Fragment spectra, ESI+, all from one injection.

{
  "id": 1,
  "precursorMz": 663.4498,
  "peak_list": [[57.0698,2],[81.0700,3],[83.0857,2],[95.0854,3],[439.1993,4],[495.2643,23,"C30H40O4P+"],[522.4583,14],[551.3263,100,"C34H48O4P+"],[607.3884,51,"C38H56O4P+ (C4H8 lost)"],[663.4501,10,"C42H64O4P+ precursor"]]
}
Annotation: Likely Tris(2,4-di-tert-butylphenyl)phosphate, CC(C)(C)c1ccc(OP(=O)(Oc2ccc(C(C)(C)C)cc2C(C)(C)C)Oc2ccc(C(C)(C)C)cc2C(C)(C)C)c(C(C)(C)C)c1 or a close isomer (C42H63O4P, [M+H]+). Confidence 0.75. Observed at 22.1 min.
Chance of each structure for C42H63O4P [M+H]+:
  Tris(2,4-di-tert-butylphenyl)phosphate, CC(C)(C)c1ccc(OP(=O)(Oc2ccc(C(C)(C)C)cc2C(C)(C)C)Oc2ccc(C(C)(C)C)cc2C(C)(C)C)c(C(C)(C)C)c1, p=0.45
  not listed, p=0.55

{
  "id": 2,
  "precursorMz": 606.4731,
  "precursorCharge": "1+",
  "peak_list": [[69.0702,3],[71.0857,2],[81.0700,3],[83.0857,4],[95.0856,4,"C7H11+"],[97.1013,3],[109.1012,4,"C8H13+"],[123.1165,3],[124.0059,21,"C2H6NO3S+"],[252.2675,3],[334.2394,100,"C17H36NO3S+"],[352.2500,41,"C17H38NO4S+"],[570.4528,11,"C33H64NO4S+ (2 H2O lost)"],[588.4642,5,"C33H66NO5S+ (H2O lost)"]]
}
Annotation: C33H68NO6S+; most likely C33H67NO6S as [M+H]+. No structure assigned. Confidence 0.86. Observed at 22.1 min.
Chance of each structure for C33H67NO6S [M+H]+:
  CC(C)CCCCCCCCCCCC(O)C(=O)NC(CS(=O)(=O)O)C(O)CCCCCCCCCCCC(C)C (in silico), p=0.07
  CCCCCCCCCCCCCCC(O)C(=O)NC(CS(=O)(=O)O)C(O)CCCCCCCCCCCCCC, p=0.04
  not listed, p=0.89

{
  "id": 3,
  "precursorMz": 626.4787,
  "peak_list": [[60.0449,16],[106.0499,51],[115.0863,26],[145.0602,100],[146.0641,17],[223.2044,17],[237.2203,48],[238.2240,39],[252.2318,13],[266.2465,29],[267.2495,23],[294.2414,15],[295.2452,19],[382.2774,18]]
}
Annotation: C35H65N2O7+; most likely C35H64N2O7 as [M+H]+. No structure assigned. The selected precursor is its M+1 isotope peak. Confidence 0.92. Observed at 22.1 min.

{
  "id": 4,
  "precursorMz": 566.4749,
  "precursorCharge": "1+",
  "peak_list": [[69.0702,7,"C5H9+"],[71.0858,4],[76.0396,100,"C2H6NO2+"],[81.0701,7,"C6H9+"],[83.0858,10,"C6H11+"],[95.0856,9,"C7H11+"],[97.1010,12,"C7H13+"],[111.1165,4],[121.1009,12,"C9H13+"],[135.1163,9,"C10H15+"],[149.1316,4],[233.2251,9,"C17H29+"],[251.2359,12,"C17H31O+"],[326.2670,28]]
}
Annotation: Tentatively CCCCCC=CCCCCCCCC(=O)OC(CCCCCCCC)CCCCCCCC(=O)NCC(=O)O or a related isomer (C34H63NO5, [M+H]+). Confidence 0.52. Observed at 22.1 min.
Chance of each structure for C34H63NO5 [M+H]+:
  CC(C)CCCCCCCC=CCCC(=O)OC(CCCCCCCCCCCC(C)C)CC(=O)NCC(=O)O, p=0.21
  CCCCCC=CCCCCCCCC(=O)OC(CCCCCCCC)CCCCCCCC(=O)NCC(=O)O, p=0.07
  2-[8-[(Z)-hexadec-9-enoyl]oxyhexadecanoylamino]acetic acid, CCCCCCC=CCCCCCCCC(=O)OC(CCCCCCCC)CCCCCCC(=O)NCC(=O)O, p=0.03
  not listed, p=0.69

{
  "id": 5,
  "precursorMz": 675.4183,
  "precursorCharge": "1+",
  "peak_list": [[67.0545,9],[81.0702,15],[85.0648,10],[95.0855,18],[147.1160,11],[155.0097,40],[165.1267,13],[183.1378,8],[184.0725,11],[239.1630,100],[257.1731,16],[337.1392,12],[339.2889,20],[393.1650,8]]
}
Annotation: By mass alone: 147.1160 C11H15+, 95.0855 C7H11+, 85.0648 C5H9O+, 81.0702 C6H9+, 67.0545 C5H7+. Formula candidates: C40H60NaO7+ 0.08. Observed at 22.1 min.

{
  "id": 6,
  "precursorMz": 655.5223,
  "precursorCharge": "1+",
  "peak_list": [[60.0449,16,"C2H6NO+"],[95.0854,12,"C7H11+"],[97.1011,18,"C7H13+"],[106.0498,56,"C3H8NO3+"],[115.0864,13,"C5H11N2O+"],[145.0601,100,"C5H9N2O3+"],[233.2252,30,"C17H29+"],[251.2352,26],[280.2620,62,"C18H34NO+"],[298.2729,12,"C18H36NO2+"],[308.2565,37],[326.2663,13],[395.2884,30,"C22H39N2O4+"],[413.3003,16,"C22H41N2O5+"]]
}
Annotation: C37H71N2O7+; most likely C37H70N2O7 as [M+H]+. No structure assigned. Confidence 1.00. Observed at 22.1 min.
Chance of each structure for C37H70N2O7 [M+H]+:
  CC(C)CCCCCCCCCCCC(=O)OC(CCCCCCCCCCCC(C)C)CC(=O)NCC(=O)NC(CO)C(=O)O, p=0.30
  NAGlySer 15:0/17:0, CCCCCCCCCCCCCCC(=O)OC(CCCCCCCC)CCCCCCCC(=O)NCC(=O)NC(CO)C(=O)O, p=0.03
  not listed, p=0.67

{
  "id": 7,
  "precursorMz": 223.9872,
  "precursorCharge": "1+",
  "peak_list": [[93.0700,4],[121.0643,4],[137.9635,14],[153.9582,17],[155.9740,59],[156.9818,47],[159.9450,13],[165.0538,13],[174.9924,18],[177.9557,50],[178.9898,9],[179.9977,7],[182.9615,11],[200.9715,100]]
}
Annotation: Reads as inorganic or metal-containing ion. Confidence 0.80. Observed at 22.1 min.

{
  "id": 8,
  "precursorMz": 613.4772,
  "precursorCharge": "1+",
  "peak_list": [[70.0655,31,"C4H8N+"],[106.0499,21,"C3H8NO3+"],[115.0864,100,"C5H11N2O+"],[116.0898,15],[145.0601,36,"C5H9N2O3+"],[209.1892,41,"C14H25O+"],[237.2201,11,"C16H29O+"],[238.2162,18,"C15H28NO+"],[266.2110,15,"C16H28NO2+"],[338.2665,9],[351.2992,8,"C21H39N2O2+"],[353.2422,9,"C19H33N2O4+"],[371.2529,7,"C19H35N2O5+"],[538.4804,25,"C33H64NO4+ (CHNO3 lost)"]]
}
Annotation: C34H65N2O7+; most likely C34H64N2O7 as [M+H]+. No structure assigned. A better scan would help confirm this. Confidence 0.76. Observed at 22.1 min.
Chance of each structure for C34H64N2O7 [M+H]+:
  CCCCCCCCCCCCCCC(=O)OC(CCCCCC)CCCCCCC(=O)NCC(=O)NC(CO)C(=O)O, p=0.07
  CCCCCCCCCCCC(CC(=O)NCC(=O)NC(CO)C(=O)O)OC(=O)CCCCCCCCCCCC(C)C (in silico), p=0.04
  not listed, p=0.89

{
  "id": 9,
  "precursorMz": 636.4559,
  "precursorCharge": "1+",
  "peak_list": [[57.0705,17,"C4H9+"],[69.0702,13,"C5H9+"],[71.0858,16,"C5H11+"],[81.0701,23,"C6H9+"],[83.0858,17,"C6H11+"],[85.1012,10,"C6H13+"],[95.0856,30,"C7H11+"],[97.1011,28,"C7H13+"],[109.1007,23,"C8H13+"],[111.1167,14,"C8H15+"],[123.1161,18,"C9H15+"],[137.1319,8,"C10H17+"],[184.0724,15,"C5H15NO4P+"],[495.4435,100]]
}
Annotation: Composition C33H67NO8P+; not identified further. Class: Glycerophospholipids. Confidence 1.00. Observed at 22.1 min.

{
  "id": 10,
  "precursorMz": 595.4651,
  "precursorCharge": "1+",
  "peak_list": [[70.0655,27,"C4H8N+"],[95.0854,5,"C7H11+"],[109.1013,8,"C8H13+"],[115.0864,100,"C5H11N2O+"],[116.0697,8,"C5H10NO2+"],[145.0601,29,"C5H9N2O3+"],[184.0732,14,"C9H12O4+•"],[353.2432,6,"C19H33N2O4+"],[387.3331,10],[405.3451,24],[406.3297,12,"C25H44NO3+"],[423.3550,13],[454.3586,10],[577.4555,7,"C34H61N2O5+ (H2O lost)"]]
}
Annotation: C34H63N2O6+; most likely C34H62N2O6 as [M+H]+. No structure assigned. Confidence 0.76. Observed at 22.2 min.

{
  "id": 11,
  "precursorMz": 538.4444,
  "peak_list": [[57.0703,8,"C4H9+"],[76.0396,100,"C2H6NO2+"],[81.0700,11,"C6H9+"],[83.0857,14,"C6H11+"],[95.0856,9,"C7H11+"],[97.1010,14,"C7H13+"],[109.1007,8,"C8H13+"],[121.1008,13,"C9H13+"],[135.1159,16,"C10H15+"],[184.0731,7],[219.2101,9,"C16H27+"],[237.2205,17,"C16H29O+"],[298.2353,11],[312.2511,22]]
}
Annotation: Tentatively CCCCCC=CCCCCCCCC(=O)OC(CCCCCCC)CCCCCCC(=O)NCC(=O)O or a related isomer (C32H59NO5, [M+H]+). Confidence 0.51. Observed at 22.2 min.

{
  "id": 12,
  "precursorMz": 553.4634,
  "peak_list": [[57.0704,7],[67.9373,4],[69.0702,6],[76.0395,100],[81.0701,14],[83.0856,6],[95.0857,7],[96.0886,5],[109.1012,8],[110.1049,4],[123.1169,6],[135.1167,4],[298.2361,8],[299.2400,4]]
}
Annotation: Tentative composition C33H62NO5+. The selected precursor is its M+1 isotope peak. Confidence 0.60. Observed at 22.2 min.

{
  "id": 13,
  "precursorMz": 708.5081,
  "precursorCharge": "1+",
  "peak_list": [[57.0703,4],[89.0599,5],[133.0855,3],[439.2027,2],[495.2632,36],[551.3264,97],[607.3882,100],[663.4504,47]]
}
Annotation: Formula candidates: C44H71NO4P+ 0.13. Observed at 22.2 min.

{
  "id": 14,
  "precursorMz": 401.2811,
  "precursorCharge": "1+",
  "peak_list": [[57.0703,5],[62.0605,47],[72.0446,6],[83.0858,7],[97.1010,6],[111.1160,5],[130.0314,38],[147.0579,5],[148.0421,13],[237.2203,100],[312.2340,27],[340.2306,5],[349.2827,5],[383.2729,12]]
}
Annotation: Neutral losses: H2O to 383.2729. By mass alone: 111.1160 C8H15+, 97.1010 C7H13+, 83.0858 C6H11+, 72.0446 C3H6NO+, 62.0605 C2H8NO+. Observed at 22.2 min.

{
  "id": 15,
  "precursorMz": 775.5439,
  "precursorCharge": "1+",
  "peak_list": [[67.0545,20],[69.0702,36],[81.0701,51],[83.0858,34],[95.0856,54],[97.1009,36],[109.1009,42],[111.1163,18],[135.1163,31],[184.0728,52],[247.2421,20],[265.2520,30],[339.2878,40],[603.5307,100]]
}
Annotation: By mass alone: 135.1163 C10H15+, 111.1163 C8H15+, 109.1009 C8H13+, 97.1009 C7H13+, 95.0856 C7H11+, 83.0858 C6H11+, 81.0701 C6H9+, 69.0702 C5H9+, 67.0545 C5H7+. Observed at 22.2 min.

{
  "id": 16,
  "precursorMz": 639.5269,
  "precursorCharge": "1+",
  "peak_list": [[70.0654,18,"C4H8N+"],[84.0809,44,"C5H10N+"],[115.0863,100,"C5H11N2O+"],[116.0702,8,"C5H10NO2+"],[129.1017,47,"C6H13N2O+"],[130.0857,8,"C6H12NO2+"],[145.0602,16,"C5H9N2O3+"],[147.1120,11,"C6H15N2O2+"],[266.2470,10,"C17H32NO+"],[280.2624,9,"C18H34NO+"],[351.2984,17],[352.2829,10,"C21H38NO3+"],[397.3413,26,"C23H45N2O3+"],[415.3531,10,"C23H47N2O4+"]]
}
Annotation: C37H71N2O6+; most likely C37H70N2O6 as [M+H]+. No structure assigned. Confidence 0.90. Observed at 22.2 min.

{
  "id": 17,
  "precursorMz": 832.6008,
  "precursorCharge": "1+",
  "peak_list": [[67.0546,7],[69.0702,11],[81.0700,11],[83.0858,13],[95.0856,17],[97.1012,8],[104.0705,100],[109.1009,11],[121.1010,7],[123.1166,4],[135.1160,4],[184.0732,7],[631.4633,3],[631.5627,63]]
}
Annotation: By mass alone: 121.1010 C9H13+, 109.1009 C8H13+, 104.0705 C4H10NO2+, 97.1012 C7H13+, 95.0856 C7H11+, 83.0858 C6H11+, 81.0700 C6H9+, 69.0702 C5H9+, 67.0546 C5H7+. Observed at 22.2 min.

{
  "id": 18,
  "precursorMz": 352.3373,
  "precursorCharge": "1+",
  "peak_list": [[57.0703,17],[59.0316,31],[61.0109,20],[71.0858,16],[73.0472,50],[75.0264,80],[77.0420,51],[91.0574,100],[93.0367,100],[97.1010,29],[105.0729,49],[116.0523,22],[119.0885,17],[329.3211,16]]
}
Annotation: By mass alone: 97.1010 C7H13+, 71.0858 C5H11+, 57.0703 C4H9+. Observed at 22.2 min.

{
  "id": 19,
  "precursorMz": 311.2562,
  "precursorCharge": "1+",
  "peak_list": [[55.0547,15,"C4H7+"],[57.0704,23,"C4H9+"],[69.0702,53,"C5H9+"],[81.0699,41,"C6H9+"],[83.0857,60,"C6H11+"],[95.0856,51,"C7H11+"],[97.1012,34,"C7H13+"],[109.1008,21,"C8H13+"],[121.1011,38,"C9H13+"],[123.1162,13,"C9H15+"],[135.1161,38,"C10H15+"],[139.1115,13,"C9H15O+"],[149.1320,14,"C11H17+"],[311.2573,100,"C19H35O3+ precursor"]]
}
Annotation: Tentatively the lipid MG 16:1 (C19H36O4, [M+H-H2O]+). Confidence 0.52. Observed at 22.3 min.

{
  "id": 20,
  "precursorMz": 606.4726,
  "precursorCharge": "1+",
  "peak_list": [[69.0701,3],[81.0701,4],[83.0857,3],[95.0855,5,"C7H11+"],[97.1010,3],[109.1009,5,"C8H13+"],[123.1164,4],[124.0058,22,"C2H6NO3S+"],[252.2673,3],[254.2467,2],[334.2392,100,"C17H36NO3S+"],[352.2498,44,"C17H38NO4S+"],[570.4522,11,"C33H64NO4S+ (2 H2O lost)"],[588.4632,6,"C33H66NO5S+ (H2O lost)"]]
}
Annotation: C33H68NO6S+; most likely C33H67NO6S as [M+H]+. No structure assigned. Confidence 0.86. Observed at 22.3 min.
Chance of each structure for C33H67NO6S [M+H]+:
  CC(C)CCCCCCCCCCCC(O)C(=O)NC(CS(=O)(=O)O)C(O)CCCCCCCCCCCC(C)C (in silico), p=0.07
  CCCCCCCCCCCCCCC(O)C(=O)NC(CS(=O)(=O)O)C(O)CCCCCCCCCCCCCC, p=0.04
  not listed, p=0.89

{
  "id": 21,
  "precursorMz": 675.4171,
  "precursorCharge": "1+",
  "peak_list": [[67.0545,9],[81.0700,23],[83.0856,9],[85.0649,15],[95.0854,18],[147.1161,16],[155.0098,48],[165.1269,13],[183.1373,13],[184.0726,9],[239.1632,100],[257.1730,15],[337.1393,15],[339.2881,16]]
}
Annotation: By mass alone: 147.1161 C11H15+, 95.0854 C7H11+, 85.0649 C5H9O+, 83.0856 C6H11+, 81.0700 C6H9+, 67.0545 C5H7+. Formula candidates: C33H65NaO10P+ 0.13. Observed at 22.3 min.

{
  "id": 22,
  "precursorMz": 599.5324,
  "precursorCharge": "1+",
  "peak_list": [[76.0396,100,"C2H6NO2+"],[81.0702,12,"C6H9+"],[83.0857,5,"C6H11+"],[97.1013,6,"C7H13+"],[115.0866,8,"C5H11N2O+"],[121.1012,5,"C9H13+"],[123.1163,7,"C9H15+"],[135.1161,8,"C10H15+"],[219.2104,12,"C16H27+"],[237.2208,28,"C16H29O+"],[312.2522,57,"C18H34NO3+"],[330.2627,8,"C18H36NO4+"],[340.3201,6,"C21H42NO2+"],[341.3231,15]]
}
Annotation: Tentatively CCCCCCCCCCCCCCC(CC(=O)NCC(=O)O)OC(=O)CCCCCCCCCCCCC(C)C or a related isomer (C35H67NO5, [M+NH4]+). Confidence 0.52. Observed at 22.3 min.
Chance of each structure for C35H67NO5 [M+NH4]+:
  2-(8-heptadecanoyloxyhexadecanoylamino)acetic acid, CCCCCCCCCCCCCCCCC(=O)OC(CCCCCCCC)CCCCCCC(=O)NCC(=O)O, p=0.14
  CCCCCCCCCCCCCCCCC(=O)OC(CCCCCCCCCCCCC)CC(=O)NCC(=O)O (in silico), p=0.06
  CCCCCCCCCCCCCCC(CC(=O)NCC(=O)O)OC(=O)CCCCCCCCCCCCC(C)C, p=0.04
  not listed, p=0.76

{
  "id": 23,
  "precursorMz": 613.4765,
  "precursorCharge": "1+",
  "peak_list": [[60.0448,10,"C2H6NO+"],[70.0654,37,"C4H8N+"],[106.0497,21,"C3H8NO3+"],[115.0863,100,"C5H11N2O+"],[116.0897,13],[145.0600,39,"C5H9N2O3+"],[209.1892,37,"C14H25O+"],[223.2044,15,"C15H27O+"],[238.2152,15,"C15H28NO+"],[266.2105,12,"C16H28NO2+"],[338.2664,14],[351.3004,13,"C21H39N2O2+"],[353.2409,10],[538.4789,35]]
}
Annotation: C34H65N2O7+; most likely C34H64N2O7 as [M+H]+. No structure assigned. A better scan would help confirm this. Confidence 0.86. Observed at 22.3 min.
Chance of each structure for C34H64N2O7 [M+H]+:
  CCCCCCCCCCCCCCC(=O)OC(CCCCCC)CCCCCCC(=O)NCC(=O)NC(CO)C(=O)O, p=0.08
  CCCCCCCCCCCC(CC(=O)NCC(=O)NC(CO)C(=O)O)OC(=O)CCCCCCCCCCCC(C)C (in silico), p=0.04
  not listed, p=0.88

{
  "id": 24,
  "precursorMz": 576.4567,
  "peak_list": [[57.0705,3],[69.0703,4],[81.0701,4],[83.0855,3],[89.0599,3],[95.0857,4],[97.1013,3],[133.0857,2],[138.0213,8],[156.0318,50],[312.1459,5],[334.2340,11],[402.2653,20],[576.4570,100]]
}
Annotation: Composition C33H63NNaO5+; not identified further. This ion alone may not settle the call. Observed at 22.3 min.

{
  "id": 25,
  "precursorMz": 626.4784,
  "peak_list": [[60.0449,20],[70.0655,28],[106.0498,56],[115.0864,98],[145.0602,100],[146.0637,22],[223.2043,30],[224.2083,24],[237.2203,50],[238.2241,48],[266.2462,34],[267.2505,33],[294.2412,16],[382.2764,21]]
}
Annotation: C35H65N2O7+; most likely C35H64N2O7 as [M+H]+. No structure assigned. Class: Carboxylic acids and derivatives. The selected precursor is its M+1 isotope peak. Confidence 0.92. Observed at 22.3 min.

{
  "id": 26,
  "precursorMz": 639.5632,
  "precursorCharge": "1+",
  "peak_list": [[70.0654,20,"C4H8N+"],[84.0809,70,"C5H10N+"],[106.0498,12,"C3H8NO3+"],[115.0864,100,"C5H11N2O+"],[129.1018,80,"C6H13N2O+"],[130.0858,14,"C6H12NO2+"],[145.0603,20,"C5H9N2O3+"],[147.1121,15,"C6H15N2O2+"],[280.2625,20,"C18H34NO+"],[351.2988,18,"C21H39N2O2+"],[379.3309,13,"C23H43N2O2+"],[397.3409,41,"C23H45N2O3+"],[415.3510,14,"C23H47N2O4+"],[639.5630,13,"C38H75N2O5+ precursor"]]
}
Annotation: Tentatively 5-amino-2-(9-tridecanoyloxyicosanoylamino)pentanoic acid, CCCCCCCCCCCCC(=O)OC(CCCCCCCCCCC)CCCCCCCC(=O)NC(CCCN)C(=O)O or a related isomer (C38H74N2O5, [M+H]+). Class: Carboxylic acids and derivatives. Confidence 0.51. Observed at 22.4 min.

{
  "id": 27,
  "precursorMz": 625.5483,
  "peak_list": [[60.0449,15,"C2H6NO+"],[70.0656,25,"C4H8N+"],[83.0857,14,"C6H11+"],[106.0498,46,"C3H8NO3+"],[115.0863,100,"C5H11N2O+"],[145.0601,95,"C5H9N2O3+"],[223.2048,38,"C15H27O+"],[237.2202,67,"C16H29O+"],[252.2308,14,"C16H30NO+"],[266.2466,40,"C17H32NO+"],[294.2412,24,"C18H32NO2+"],[365.3140,22],[381.2738,23],[383.3250,17,"C22H43N2O3+"]]
}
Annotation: Tentatively CCCCCCCCCCCCCCCC(=O)OC(CCCCCCCC)CCCCCCC(=O)NC(CCCN)C(=O)O or a related isomer (C37H72N2O5, [M+H]+). Confidence 0.52. Observed at 22.4 min.

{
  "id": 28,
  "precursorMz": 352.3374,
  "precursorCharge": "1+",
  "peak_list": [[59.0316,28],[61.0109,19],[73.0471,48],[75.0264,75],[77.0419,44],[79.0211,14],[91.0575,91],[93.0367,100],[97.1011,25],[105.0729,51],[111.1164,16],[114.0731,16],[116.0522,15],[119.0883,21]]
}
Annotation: By mass alone: 111.1164 C8H15+, 97.1011 C7H13+. Observed at 22.4 min.

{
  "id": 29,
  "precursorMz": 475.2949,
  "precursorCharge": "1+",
  "peak_list": [[57.0704,7,"C4H9+"],[251.0451,23],[307.1079,77,"C16H20O4P+"],[363.1700,100,"C20H28O4P+"]]
}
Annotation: [M+H]+ of C28H43O4P; best candidate, uncertain: bis(2,4-ditert-butylphenyl) hydrogen phosphate, CC(C)(C)c1ccc(OP(=O)(O)Oc2ccc(C(C)(C)C)cc2C(C)(C)C)c(C(C)(C)C)c1. Class: Organic phosphoric acids and derivatives. Confidence 0.59. Observed at 22.4 min.
Chance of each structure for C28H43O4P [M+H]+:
  bis(2,4-ditert-butylphenyl) hydrogen phosphate, CC(C)(C)c1ccc(OP(=O)(O)Oc2ccc(C(C)(C)C)cc2C(C)(C)C)c(C(C)(C)C)c1, p=0.59
  not listed, p=0.41

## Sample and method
Source: Lentibacter algarum
Acquired on: Q Exactive Plus
Preparation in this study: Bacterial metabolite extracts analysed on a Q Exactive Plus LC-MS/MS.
Sample: setting: Wadden Sea isolate; material: bacterial metabolite extract
Dataset: microbeMASST submission MPI Bremen
Repository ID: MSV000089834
